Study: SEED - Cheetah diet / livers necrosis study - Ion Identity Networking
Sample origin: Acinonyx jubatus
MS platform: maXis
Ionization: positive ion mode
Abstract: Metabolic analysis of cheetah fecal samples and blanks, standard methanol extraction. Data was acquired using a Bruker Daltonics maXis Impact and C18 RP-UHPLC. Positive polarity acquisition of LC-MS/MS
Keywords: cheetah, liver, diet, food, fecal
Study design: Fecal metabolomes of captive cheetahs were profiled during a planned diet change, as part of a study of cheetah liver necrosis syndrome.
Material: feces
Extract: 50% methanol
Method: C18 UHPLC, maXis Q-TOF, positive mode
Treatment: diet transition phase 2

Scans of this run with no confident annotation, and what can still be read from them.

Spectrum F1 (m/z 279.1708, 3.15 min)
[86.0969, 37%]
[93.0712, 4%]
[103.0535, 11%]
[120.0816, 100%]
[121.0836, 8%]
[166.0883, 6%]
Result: Tentatively H-Phe-Leu-OH, CC(C)CC(NC(=O)C(N)Cc1ccccc1)C(=O)O or a related isomer (C15H22N2O3, [M+H]+). Likely class: Carboxylic acids and derivatives. Estimated probability 0.54.
Assigned peaks: 86.0969 C5H12N+; 103.0535 C8H7+; 120.0816 C8H10N+

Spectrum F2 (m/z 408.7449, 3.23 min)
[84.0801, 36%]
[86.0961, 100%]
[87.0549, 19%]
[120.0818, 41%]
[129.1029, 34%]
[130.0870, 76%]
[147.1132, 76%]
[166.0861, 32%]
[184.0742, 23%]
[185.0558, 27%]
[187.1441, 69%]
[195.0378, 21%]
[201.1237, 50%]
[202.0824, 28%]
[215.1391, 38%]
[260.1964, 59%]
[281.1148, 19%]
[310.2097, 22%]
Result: By mass alone: 147.1132 C6H15N2O2+, 129.1029 C6H13N2O+, 87.0549 C3H7N2O+, 86.0961 C5H12N+.

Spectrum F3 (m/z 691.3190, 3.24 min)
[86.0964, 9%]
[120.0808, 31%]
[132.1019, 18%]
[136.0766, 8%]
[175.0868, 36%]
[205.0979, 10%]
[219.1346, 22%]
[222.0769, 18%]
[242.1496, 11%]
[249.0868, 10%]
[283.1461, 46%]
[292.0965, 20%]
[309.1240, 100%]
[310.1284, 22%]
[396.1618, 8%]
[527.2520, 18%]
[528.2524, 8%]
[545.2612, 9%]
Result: Tentative composition C33H47N4O12+. Estimated probability 0.71.
Assigned peaks: 86.0964 C5H12N+; 120.0808 C8H10N+; 132.1019 C6H14NO2+; 136.0766 C8H10NO+; 175.0868 C10H11N2O+; 205.0979 C11H13N2O2+; 219.1346 C9H19N2O4+; 222.0769 C11H12NO4+; 242.1496 C11H20N3O3+; 249.0868 C12H13N2O4+; 292.0965 C18H14NO3+; 309.1240 C18H17N2O3+; 396.1618 C14H26N3O10+; 545.2612 C27H37N4O8+

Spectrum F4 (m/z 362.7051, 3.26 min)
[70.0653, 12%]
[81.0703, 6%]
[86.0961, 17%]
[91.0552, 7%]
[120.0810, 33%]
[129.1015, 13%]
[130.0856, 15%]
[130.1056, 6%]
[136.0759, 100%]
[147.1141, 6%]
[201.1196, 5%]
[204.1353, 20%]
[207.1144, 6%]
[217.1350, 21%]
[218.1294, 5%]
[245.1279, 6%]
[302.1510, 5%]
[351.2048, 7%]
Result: By mass alone: 136.0759 C8H10NO+, 120.0810 C8H10N+, 86.0961 C5H12N+, 81.0703 C6H9+, 70.0653 C4H8N+. Possible markers: 136.0759 (tyrosine immonium), 120.0810 (phenylalanine immonium), 86.0961 (leucine or isoleucine immonium).

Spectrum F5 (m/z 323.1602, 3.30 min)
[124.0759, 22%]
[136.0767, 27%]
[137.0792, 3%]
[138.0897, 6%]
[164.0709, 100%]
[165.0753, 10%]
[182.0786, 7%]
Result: Tentative composition C16H23N2O5+. Estimated probability 0.51.
Assigned peaks: 124.0759 C7H10NO+; 136.0767 C8H10NO+; 164.0709 C9H10NO2+

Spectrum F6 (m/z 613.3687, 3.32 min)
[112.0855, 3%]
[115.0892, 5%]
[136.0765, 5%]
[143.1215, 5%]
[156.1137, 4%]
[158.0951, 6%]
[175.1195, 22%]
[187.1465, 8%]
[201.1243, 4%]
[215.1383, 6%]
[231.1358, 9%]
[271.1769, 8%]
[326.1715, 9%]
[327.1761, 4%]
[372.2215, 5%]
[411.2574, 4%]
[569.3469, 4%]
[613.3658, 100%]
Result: Ion C27H49N8O8+, likely [M+H]+ of C27H48N8O8; structure open. Likely class: Polypeptides. A better scan would help confirm this. Estimated probability 0.81.
Assigned peaks: 136.0765 C8H10NO+; 156.1137 C7H14N3O+; 175.1195 C6H15N4O2+; 201.1243 C9H17N2O3+; 231.1358 C11H15N6+; 271.1769 C12H23N4O3+; 326.1715 C15H24N3O5+; 372.2215 C11H30N7O7+; 411.2574 C15H35N6O7+; 613.3658 C27H49N8O8+ (precursor)

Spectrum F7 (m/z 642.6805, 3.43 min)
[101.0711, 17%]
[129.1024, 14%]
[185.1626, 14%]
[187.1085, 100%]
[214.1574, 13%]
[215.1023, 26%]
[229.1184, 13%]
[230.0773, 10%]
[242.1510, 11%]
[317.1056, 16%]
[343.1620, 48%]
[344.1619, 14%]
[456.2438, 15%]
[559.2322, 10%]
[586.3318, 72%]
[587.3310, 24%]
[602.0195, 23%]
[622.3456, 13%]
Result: By mass alone: 129.1024 C6H13N2O+, 101.0711 C4H9N2O+.

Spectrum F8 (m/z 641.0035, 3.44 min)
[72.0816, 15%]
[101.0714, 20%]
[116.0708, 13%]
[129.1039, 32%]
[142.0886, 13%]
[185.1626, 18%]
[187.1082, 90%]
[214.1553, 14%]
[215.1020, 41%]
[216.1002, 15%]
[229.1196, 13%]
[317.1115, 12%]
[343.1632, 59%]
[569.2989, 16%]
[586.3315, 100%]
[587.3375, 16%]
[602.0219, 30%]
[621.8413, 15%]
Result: By mass alone: 116.0708 C5H10NO2+, 101.0714 C4H9N2O+.

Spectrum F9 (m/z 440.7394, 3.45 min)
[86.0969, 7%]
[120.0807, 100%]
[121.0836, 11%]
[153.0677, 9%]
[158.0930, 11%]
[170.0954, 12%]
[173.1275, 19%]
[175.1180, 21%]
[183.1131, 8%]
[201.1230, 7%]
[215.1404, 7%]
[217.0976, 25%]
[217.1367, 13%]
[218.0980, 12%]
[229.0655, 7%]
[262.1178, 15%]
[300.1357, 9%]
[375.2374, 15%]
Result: By mass alone: 120.0807 C8H10N+, 86.0969 C5H12N+. Possible markers: 120.0807 (phenylalanine immonium).

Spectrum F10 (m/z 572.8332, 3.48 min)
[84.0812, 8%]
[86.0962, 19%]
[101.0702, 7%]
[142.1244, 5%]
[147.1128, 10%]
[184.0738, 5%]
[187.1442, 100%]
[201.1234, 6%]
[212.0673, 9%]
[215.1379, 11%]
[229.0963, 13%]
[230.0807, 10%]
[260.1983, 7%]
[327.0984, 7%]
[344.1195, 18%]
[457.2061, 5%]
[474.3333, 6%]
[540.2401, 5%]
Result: By mass alone: 147.1128 C6H15N2O2+, 86.0962 C5H12N+, 84.0812 C5H10N+.

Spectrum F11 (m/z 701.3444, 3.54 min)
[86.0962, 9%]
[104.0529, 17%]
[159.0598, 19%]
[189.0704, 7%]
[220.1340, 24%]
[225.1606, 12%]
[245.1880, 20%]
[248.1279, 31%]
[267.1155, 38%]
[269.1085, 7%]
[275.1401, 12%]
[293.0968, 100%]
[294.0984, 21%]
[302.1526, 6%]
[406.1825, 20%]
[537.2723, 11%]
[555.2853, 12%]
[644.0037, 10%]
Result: Neutral losses: C6H10O4 to 555.2853. By mass alone: 86.0962 C5H12N+.

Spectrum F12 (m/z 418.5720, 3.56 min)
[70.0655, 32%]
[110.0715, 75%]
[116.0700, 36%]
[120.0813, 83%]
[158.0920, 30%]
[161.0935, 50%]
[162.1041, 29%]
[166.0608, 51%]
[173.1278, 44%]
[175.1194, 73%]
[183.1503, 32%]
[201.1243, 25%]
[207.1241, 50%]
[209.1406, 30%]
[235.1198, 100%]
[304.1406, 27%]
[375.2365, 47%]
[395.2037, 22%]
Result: By mass alone: 158.0920 C6H12N3O2+, 120.0813 C8H10N+, 110.0715 C5H8N3+, 70.0655 C4H8N+. Possible markers: 120.0813 (phenylalanine immonium), 110.0715 (histidine immonium), 70.0655 (proline immonium).

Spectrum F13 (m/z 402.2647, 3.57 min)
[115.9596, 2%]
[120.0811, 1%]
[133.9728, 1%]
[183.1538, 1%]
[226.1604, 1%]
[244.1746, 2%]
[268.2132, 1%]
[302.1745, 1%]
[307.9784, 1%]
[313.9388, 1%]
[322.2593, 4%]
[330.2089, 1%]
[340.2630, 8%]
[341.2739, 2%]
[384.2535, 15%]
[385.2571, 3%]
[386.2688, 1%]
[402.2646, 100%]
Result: Tentative composition C24H36NO4+. A better scan would help confirm this. Estimated probability 0.83.
Assigned peaks: 120.0811 C8H10N+; 302.1745 C18H24NO3+; 340.2630 C23H34NO+; 384.2535 C24H34NO3+; 402.2646 C24H36NO4+ (precursor)
Ranked candidates for C24H35NO4 [M+H]+: Aspochalasin D, CC1=CC2C=C(C)C(C)C3C(CC(C)C)N=C(O)C23C(=O)C=CC(O)C(O)CC1 (12%); Aspochalasin S, CC1=CC2C=C(C)C(C)C3C(CC(C)C)NC(=O)C23C(=O)CC(O)C(=O)CCC1 (4%); Aspochalasin P, CC1=CC2C=C(C)C(C)C3C(CC(C)C)NC(=O)C23C(=O)CCC(=O)C(O)CC1 (3%); something else (81%)

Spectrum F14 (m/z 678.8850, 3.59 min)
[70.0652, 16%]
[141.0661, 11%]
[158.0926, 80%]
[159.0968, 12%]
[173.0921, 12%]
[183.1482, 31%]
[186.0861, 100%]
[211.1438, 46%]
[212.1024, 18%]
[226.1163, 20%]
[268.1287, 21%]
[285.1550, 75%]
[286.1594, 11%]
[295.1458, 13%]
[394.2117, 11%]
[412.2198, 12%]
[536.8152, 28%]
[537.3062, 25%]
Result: By mass alone: 173.0921 C7H13N2O3+, 158.0926 C6H12N3O2+, 141.0661 C6H9N2O2+, 70.0652 C4H8N+. Possible markers: 70.0652 (proline immonium).

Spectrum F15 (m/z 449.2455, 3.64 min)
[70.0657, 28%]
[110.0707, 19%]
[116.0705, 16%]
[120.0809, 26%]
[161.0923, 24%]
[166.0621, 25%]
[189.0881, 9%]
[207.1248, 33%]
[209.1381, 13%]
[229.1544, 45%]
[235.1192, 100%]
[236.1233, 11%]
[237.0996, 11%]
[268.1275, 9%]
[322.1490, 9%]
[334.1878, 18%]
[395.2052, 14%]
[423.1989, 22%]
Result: Probably not a sample metabolite as such: magnesium adduct ion, MgC17H37N4O8+. Estimated probability 0.81.

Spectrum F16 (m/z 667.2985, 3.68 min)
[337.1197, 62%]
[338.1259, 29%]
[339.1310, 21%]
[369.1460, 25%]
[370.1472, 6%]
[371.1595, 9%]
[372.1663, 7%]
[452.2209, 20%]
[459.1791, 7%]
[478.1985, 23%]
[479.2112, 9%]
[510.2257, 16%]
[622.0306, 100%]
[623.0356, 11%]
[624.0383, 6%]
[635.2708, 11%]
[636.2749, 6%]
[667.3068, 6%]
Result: Ion C34H43N4O10+, likely [M+H]+ of C34H42N4O10; structure open. Likely class: Tetrapyrroles and derivatives. A better scan would help confirm this. Estimated probability 0.87.
Assigned peaks: 337.1197 C19H17N2O4+; 339.1310 C14H19N4O6+; 369.1460 C20H21N2O5+; 371.1595 C20H23N2O5+; 372.1663 C17H26NO8+; 478.1985 C26H28N3O6+; 635.2708 C33H39N4O9+
Ranked candidates for C34H42N4O10 [M+H]+: COC(=O)C1C(=O)c2c([nH]c(CC3NC(=O)C(C)=C3CCO)c2C)C1c1[nH]c(CC2NC(=O)C(C(O)CO)=C2C)c(C)c1CCC(=O)O (in silico) (13%); something else (87%)

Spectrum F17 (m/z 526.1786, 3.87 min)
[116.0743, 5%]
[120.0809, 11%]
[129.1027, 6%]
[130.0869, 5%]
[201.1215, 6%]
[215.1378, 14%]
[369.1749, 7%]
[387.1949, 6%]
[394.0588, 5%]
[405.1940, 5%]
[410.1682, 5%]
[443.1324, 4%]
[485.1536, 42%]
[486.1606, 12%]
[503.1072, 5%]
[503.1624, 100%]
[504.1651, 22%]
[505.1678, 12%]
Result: By mass alone: 130.0869 C6H12NO2+, 129.1027 C6H13N2O+, 120.0809 C8H10N+.

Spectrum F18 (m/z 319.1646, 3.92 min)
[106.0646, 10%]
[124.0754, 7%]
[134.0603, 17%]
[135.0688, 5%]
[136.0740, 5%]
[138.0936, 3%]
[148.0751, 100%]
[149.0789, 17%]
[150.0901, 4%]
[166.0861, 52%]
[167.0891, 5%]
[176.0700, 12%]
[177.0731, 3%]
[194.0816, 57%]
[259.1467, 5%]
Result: Ion C17H23N2O4+, likely [M+H]+ of C17H22N2O4; structure open. Estimated probability 0.88.
Assigned peaks: 106.0646 C7H8N+; 124.0754 C7H10NO+; 134.0603 C8H8NO+; 148.0751 C9H10NO+; 166.0861 C9H12NO2+; 176.0700 C10H10NO2+; 194.0816 C10H12NO3+

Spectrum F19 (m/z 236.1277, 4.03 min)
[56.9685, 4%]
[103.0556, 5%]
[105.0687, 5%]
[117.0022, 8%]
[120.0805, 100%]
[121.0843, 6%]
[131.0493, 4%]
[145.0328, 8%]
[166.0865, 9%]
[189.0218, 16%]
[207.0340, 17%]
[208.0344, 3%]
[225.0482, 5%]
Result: By mass alone: 166.0865 C9H12NO2+, 120.0805 C8H10N+. Possible markers: 120.0805 (phenylalanine immonium). Formula candidates: C13H18NO3+ 0.26. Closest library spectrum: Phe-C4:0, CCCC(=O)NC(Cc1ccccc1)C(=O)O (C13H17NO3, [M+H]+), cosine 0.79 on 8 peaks; too weak to name it.

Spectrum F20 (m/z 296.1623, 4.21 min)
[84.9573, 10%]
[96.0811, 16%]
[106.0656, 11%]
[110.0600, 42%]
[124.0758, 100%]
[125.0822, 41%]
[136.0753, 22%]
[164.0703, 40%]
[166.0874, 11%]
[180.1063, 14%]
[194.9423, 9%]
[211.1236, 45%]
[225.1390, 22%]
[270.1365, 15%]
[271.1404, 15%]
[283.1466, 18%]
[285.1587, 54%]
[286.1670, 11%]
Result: By mass alone: 125.0822 C5H9N4+, 124.0758 C7H10NO+, 110.0600 C6H8NO+, 106.0656 C7H8N+, 96.0811 C6H10N+.

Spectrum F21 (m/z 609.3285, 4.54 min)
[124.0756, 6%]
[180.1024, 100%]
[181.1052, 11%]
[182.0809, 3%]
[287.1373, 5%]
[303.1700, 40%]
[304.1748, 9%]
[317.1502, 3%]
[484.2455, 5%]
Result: Ion C33H45N4O7+, likely [M+H]+ of C33H44N4O7; structure open. Likely class: Tetrapyrroles and derivatives. Estimated probability 0.87.
Assigned peaks: 124.0756 C7H10NO+; 180.1024 C10H14NO2+; 303.1700 C17H23N2O3+; 484.2455 C26H34N3O6+
Ranked candidates for C33H44N4O7 [M+H]+: CCC1=C(C)C(Cc2[nH]c(Cc3[nH]c(CC4NC(=O)C(C)=C4CCO)c(C)c3CCC(=O)O)c(CCC(=O)O)c2C)NC1=O (30%); CC=C1C(=O)NC(Cc2[nH]c(Cc3[nH]c(=CC4NC(=O)C(C)C4CC)c(=CO)c3CCC(=O)O)c(CCC(=O)O)c2C)C1C (4%); CCC1C(=O)NC(Cc2[nH]c(Cc3[nH]c(C=C4NC(=O)C(C)C4CC)c(C)c3CCC(=O)O)c(CCC(=O)O)c2C)C1=CO (4%); something else (62%)

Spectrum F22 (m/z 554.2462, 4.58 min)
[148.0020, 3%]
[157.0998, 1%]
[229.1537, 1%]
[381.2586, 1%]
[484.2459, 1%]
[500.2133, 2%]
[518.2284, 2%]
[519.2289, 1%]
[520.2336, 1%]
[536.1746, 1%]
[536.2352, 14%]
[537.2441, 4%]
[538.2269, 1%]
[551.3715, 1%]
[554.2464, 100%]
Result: Neutral losses: H2O to 536.2352, 3 H2O to 500.2133.

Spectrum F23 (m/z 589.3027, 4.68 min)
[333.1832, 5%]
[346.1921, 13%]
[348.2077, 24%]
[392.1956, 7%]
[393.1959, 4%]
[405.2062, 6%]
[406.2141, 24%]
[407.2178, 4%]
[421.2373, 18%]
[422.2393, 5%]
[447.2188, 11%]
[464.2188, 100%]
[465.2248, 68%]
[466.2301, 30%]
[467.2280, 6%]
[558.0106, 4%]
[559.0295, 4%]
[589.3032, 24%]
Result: Ion C33H41N4O6+, likely [M+H]+ of C33H40N4O6; structure open. Likely class: Tetrapyrroles and derivatives. Estimated probability 0.86.
Assigned peaks: 346.1921 C22H24N3O+; 348.2077 C22H26N3O+; 405.2062 C26H29O4+; 421.2373 C27H33O4+; 447.2188 C28H31O5+; 464.2188 C26H30N3O5+; 465.2248 C26H31N3O5+•; 589.3032 C33H41N4O6+ (precursor)
Ranked candidates for C33H40N4O6 [M+H]+: CC=C1C(=CC2=NC(=Cc3[nH]c(CC4NC(=O)C(CC)=C4C)c(C)c3CCC(=O)O)C(CCC(=O)O)=C2C)NC(=O)C1C (in silico) (13%); something else (87%)

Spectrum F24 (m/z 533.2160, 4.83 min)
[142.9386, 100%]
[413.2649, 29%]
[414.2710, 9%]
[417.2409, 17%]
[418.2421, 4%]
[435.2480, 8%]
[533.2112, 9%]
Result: Formula candidates: C25H42O6PS2+ 0.86. If right, neutral C25H41O6PS2, [M+H]+.

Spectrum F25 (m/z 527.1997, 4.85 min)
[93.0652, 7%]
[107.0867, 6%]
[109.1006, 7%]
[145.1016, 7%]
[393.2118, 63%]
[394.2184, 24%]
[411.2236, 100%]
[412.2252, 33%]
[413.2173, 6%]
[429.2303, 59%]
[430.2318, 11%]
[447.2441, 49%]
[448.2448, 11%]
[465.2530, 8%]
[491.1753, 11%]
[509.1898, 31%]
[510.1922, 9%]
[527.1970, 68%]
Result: Neutral losses: H2O to 509.1898, SO3 to 447.2441. By mass alone: 145.1016 C11H13+.
